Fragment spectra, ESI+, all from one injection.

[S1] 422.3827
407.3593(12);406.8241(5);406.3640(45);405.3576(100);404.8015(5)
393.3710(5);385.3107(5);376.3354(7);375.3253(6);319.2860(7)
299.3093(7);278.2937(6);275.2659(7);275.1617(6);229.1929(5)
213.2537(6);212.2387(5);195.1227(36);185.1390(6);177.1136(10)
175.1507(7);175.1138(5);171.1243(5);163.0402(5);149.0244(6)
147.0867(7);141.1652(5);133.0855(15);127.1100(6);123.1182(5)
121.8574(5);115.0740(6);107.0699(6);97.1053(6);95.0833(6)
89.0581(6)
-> Ion formula probably C23H52NO5+. This spectrum alone may not be enough to confirm it. Retention time: 7.8 min.
Ranked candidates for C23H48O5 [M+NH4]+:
- 2-[2-[2-(2-pentadecoxyethoxy)ethoxy]ethoxy]ethanol, CCCCCCCCCCCCCCCOCCOCCOCCOCCO 0.22
- not listed 0.78
Annotated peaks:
- m/z 107.0699 C4H11O3+
- m/z 115.0740 C6H11O2+
- m/z 123.1182 C9H15+
- m/z 141.1652 C10H21+
- m/z 195.1227 C8H19O5+
- m/z 212.2387 C14H30N+
- m/z 319.2860 C18H39O4+
- m/z 405.3576 C23H49O5+ (loss of NH3)

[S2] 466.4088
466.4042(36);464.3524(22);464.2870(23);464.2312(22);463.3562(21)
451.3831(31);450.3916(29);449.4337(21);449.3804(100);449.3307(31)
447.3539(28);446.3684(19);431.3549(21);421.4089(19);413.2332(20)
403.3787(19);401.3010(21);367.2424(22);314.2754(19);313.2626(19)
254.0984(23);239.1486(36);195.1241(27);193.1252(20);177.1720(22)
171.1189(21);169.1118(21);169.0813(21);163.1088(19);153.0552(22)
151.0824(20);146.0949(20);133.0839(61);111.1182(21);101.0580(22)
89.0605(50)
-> Neutral losses: NH3 to 449.3804. Low-mass fragments fit 111.1182 C8H15+, 89.0605 C4H9O2+. Retention time: 7.8 min.

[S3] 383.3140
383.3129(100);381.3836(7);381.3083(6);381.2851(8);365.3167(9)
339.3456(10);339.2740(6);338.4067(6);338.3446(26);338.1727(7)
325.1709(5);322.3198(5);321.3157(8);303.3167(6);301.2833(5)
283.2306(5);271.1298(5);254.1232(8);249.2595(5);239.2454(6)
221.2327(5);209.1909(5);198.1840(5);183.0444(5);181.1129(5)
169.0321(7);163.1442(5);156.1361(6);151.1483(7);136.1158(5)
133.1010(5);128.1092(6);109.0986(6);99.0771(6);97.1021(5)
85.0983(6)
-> Low-mass fragments fit 151.1483 C11H19+, 97.1021 C7H13+. Retention time: 7.9 min.

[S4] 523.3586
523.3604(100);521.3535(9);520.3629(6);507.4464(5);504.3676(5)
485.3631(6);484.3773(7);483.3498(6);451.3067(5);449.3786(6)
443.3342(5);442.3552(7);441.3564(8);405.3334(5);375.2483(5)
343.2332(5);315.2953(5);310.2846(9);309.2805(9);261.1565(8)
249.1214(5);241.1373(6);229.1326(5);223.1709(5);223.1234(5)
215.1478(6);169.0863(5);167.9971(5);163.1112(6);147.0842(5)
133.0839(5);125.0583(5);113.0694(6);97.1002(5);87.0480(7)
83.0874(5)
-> The ion is C28H52NaO7+. Another ion of the same compound would help confirm this. Retention time: 7.9 min.

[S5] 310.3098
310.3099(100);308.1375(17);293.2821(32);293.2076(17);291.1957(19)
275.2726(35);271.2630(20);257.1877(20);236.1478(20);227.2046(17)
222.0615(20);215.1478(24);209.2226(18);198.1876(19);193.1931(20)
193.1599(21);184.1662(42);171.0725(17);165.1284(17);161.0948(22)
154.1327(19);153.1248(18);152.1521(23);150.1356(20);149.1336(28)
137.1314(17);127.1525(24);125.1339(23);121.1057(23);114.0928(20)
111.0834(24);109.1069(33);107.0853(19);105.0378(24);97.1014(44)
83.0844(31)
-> The ion is C20H40NO+. A better scan would help confirm this. Much of the strong signal is not assigned to this ion. Retention time: 8.0 min.

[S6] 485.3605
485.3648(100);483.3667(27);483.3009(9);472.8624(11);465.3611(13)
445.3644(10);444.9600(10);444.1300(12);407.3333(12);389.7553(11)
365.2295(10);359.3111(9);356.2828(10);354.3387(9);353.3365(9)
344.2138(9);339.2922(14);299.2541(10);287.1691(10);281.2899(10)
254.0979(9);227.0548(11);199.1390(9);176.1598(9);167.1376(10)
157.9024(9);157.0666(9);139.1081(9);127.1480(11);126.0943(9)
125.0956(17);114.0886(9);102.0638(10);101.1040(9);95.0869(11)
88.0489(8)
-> Ion formula probably C29H50NaO4+. Another ion of the same compound would help confirm this. Retention time: 8.0 min.

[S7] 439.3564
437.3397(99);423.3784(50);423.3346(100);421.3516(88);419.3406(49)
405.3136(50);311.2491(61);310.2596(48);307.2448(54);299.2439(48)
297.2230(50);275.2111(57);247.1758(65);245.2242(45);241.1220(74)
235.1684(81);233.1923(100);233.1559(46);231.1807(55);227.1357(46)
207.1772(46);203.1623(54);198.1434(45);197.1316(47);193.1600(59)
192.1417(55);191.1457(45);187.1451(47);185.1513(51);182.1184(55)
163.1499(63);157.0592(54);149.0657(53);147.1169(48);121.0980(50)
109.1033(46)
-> Ion formula probably C30H47O2+. A better scan would help confirm this. Much of the strong signal is not assigned to this ion. Retention time: 8.0 min.

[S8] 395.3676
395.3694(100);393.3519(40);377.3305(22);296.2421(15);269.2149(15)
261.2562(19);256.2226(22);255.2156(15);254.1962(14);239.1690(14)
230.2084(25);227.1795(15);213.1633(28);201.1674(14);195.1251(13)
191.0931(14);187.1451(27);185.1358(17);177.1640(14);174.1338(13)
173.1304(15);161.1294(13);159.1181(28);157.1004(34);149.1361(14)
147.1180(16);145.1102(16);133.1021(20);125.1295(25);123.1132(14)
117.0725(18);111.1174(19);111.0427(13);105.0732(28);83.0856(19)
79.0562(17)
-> Ion formula probably C29H47+. Much of the strong signal is not assigned to this ion. Retention time: 8.1 min.

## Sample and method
Source: Homo sapiens
MS platform: maXis (Bruker Daltonics maXis series)
Preparation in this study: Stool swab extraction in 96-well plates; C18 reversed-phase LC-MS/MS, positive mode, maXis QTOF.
Material: human stool
Dataset: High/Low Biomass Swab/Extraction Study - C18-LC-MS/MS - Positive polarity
